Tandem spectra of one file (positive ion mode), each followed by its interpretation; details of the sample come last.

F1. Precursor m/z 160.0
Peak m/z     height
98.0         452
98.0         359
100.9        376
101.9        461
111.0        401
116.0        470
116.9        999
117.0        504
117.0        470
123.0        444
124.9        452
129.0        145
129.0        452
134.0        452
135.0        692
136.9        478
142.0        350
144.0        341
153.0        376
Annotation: Reads as inorganic or metal-containing ion. Confidence 0.65. tR 1.1 min.

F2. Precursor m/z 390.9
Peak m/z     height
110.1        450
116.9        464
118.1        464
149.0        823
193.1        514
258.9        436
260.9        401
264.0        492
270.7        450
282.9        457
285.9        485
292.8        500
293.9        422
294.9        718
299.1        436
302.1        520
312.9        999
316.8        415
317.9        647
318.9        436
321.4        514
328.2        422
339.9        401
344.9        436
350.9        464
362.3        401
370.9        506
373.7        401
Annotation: Reads as inorganic or metal-containing ion. Confidence 0.65. tR 2.3 min.

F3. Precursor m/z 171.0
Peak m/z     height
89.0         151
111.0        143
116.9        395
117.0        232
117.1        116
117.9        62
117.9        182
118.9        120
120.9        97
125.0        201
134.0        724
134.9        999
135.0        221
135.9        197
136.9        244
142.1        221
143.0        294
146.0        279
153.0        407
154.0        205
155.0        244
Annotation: Reads as inorganic or metal-containing ion. Confidence 0.65. tR 2.4 min.

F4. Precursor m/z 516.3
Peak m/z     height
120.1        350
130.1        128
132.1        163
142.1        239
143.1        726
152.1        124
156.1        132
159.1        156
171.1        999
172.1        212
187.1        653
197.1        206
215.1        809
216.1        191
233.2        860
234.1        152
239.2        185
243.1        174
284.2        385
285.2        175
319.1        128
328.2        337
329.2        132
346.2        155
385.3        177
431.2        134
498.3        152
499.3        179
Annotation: C24H46N5O7+; most likely C24H45N5O7 as [M+H]+. No structure assigned. Class: Carboxylic acids and derivatives. This scan alone may not settle the call. Confidence 0.90. tR 3.7 min.

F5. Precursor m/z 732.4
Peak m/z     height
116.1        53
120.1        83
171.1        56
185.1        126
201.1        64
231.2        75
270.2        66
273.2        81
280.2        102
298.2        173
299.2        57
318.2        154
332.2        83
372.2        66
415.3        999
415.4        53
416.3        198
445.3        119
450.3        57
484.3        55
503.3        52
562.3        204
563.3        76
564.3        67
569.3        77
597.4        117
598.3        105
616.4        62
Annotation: C36H58N7O9+; most likely C36H57N7O9 as [M+H]+. No structure assigned. This scan alone may not settle the call. Confidence 0.86. tR 3.9 min.

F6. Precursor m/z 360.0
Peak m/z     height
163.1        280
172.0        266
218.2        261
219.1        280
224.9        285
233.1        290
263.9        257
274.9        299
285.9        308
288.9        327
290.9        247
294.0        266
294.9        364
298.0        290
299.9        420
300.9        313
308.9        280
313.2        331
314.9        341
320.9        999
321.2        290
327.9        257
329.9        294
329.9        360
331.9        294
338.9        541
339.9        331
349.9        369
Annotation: Reads as inorganic or metal-containing ion. Confidence 0.65. tR 4.8 min.

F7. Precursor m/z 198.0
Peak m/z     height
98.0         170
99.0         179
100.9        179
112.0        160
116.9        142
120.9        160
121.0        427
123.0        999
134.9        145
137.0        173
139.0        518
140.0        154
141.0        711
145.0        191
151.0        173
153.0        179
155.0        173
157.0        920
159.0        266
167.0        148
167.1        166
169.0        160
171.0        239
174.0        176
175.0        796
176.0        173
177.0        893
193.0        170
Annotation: Reads as inorganic or metal-containing ion. Confidence 0.65. tR 5.1 min.

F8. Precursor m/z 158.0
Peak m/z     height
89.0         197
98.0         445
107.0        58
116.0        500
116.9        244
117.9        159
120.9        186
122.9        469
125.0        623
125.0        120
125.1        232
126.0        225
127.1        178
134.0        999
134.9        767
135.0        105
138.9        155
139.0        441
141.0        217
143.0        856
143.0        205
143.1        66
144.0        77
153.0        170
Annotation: Reads as inorganic or metal-containing ion. Confidence 0.65. tR 5.4 min.

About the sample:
Sample origin: Homo sapiens
Acquired on: maXis
Run details: material: sputum; method: Bruker maXis qTOF, positive mode, LC-MS/MS; extract: ethyl acetate then methanol; clinical group: cystic fibrosis
Project: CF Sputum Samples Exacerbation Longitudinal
Tags: cystic fibrosis, sputum
